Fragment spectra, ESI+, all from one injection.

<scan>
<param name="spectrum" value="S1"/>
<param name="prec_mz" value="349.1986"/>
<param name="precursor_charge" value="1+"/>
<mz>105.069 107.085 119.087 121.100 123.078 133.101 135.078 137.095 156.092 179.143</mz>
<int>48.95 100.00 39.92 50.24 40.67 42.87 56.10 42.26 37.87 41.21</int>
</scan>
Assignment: Best ion formula, uncertain: C18H30NaO5+. This ion alone may not settle the call. Confidence 0.67. Retention time: 10.5 min.
Fragment ions: m/z 105.069 C8H9+; m/z 107.085 C8H11+; m/z 123.078 C6H12NaO+; m/z 135.078 C7H12NaO+; m/z 137.095 C9H13O+; m/z 156.092 C12H12+•; m/z 179.143 C12H19O+

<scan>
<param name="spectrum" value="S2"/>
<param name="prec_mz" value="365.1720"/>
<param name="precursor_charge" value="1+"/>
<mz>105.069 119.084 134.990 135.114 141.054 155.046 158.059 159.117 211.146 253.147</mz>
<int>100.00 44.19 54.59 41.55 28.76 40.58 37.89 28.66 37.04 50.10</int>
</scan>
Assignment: By mass alone: 141.054 C7H9O3+, 105.069 C8H9+. No formula scored well. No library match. Retention time: 10.5 min.

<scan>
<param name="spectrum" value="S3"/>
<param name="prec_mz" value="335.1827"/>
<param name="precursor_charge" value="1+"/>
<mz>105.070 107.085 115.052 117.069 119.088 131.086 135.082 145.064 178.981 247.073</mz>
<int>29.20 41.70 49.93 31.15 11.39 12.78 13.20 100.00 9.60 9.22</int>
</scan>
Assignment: Best ion formula, uncertain: C17H28NaO5+. This ion alone may not settle the call. Confidence 0.74. Retention time: 10.5 min.
Fragment ions: m/z 105.070 C8H9+; m/z 107.085 C8H11+; m/z 117.069 C9H9+; m/z 145.064 C10H9O+

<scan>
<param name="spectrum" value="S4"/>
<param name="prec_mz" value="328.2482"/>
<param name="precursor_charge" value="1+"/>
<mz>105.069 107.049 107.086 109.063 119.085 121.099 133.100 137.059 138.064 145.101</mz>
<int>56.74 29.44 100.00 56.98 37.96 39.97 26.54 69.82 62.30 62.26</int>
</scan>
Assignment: Best ion formula, uncertain: C18H34NO4+. This ion alone may not settle the call. Retention time: 10.5 min.

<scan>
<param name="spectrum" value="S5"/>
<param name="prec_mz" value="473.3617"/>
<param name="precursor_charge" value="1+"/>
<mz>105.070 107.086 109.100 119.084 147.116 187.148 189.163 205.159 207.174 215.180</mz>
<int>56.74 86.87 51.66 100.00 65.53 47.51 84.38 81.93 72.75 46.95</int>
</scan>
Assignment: Likely formula C30H48O4 ([M+H]+, ion C30H49O4+). Confidence 0.76. Retention time: 10.5 min.
Fragment ions: m/z 105.070 C8H9+; m/z 107.086 C8H11+; m/z 109.100 C8H13+; m/z 119.084 C9H11+; m/z 147.116 C11H15+; m/z 187.148 C14H19+; m/z 189.163 C14H21+

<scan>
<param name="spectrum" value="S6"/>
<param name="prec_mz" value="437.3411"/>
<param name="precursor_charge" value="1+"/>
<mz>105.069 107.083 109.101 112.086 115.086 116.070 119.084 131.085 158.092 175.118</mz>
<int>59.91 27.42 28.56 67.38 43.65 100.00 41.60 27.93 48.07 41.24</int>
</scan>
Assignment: By mass alone: 158.092 C6H12N3O2+, 131.085 C10H11+, 116.070 C5H10NO2+, 115.086 C5H11N2O+, 112.086 C5H10N3+, 109.101 C8H13+, 105.069 C8H9+. No formula scored well. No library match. Retention time: 10.5 min.

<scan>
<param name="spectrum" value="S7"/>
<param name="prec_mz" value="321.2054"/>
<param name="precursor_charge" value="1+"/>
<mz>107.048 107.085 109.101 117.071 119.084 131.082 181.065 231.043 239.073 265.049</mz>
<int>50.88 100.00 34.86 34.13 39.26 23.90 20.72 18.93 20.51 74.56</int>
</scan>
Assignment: Ion formula C19H29O4+; adduct and structure open. Retention time: 10.5 min.

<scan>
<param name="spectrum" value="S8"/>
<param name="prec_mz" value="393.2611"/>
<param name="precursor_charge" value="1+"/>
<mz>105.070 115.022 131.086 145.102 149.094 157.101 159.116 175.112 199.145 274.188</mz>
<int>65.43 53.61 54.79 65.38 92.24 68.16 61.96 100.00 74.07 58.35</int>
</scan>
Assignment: By mass alone: 159.116 C12H15+, 157.101 C12H13+. No formula scored well. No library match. Retention time: 10.6 min.

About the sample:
Source: Oldenlandia diffusa
Acquired on: 6545 Q-TOF LC/MS
Study design: Herbal medicine extract of Oldenlandia diffusa (BHSSC) was prepared with 50% ethanol and profiled by LC-Q-TOF in positive ion mode. Five replicate data-dependent acquisition runs are provided with no comparison groups.
Preparation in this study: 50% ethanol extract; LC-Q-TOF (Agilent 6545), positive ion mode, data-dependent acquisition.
Sample metadata: extract: 50% ethanol; material: herbal medicine (traditional Chinese medicine) extract
Project: TCM BHSSC 50% EtOH extract Positive ion data
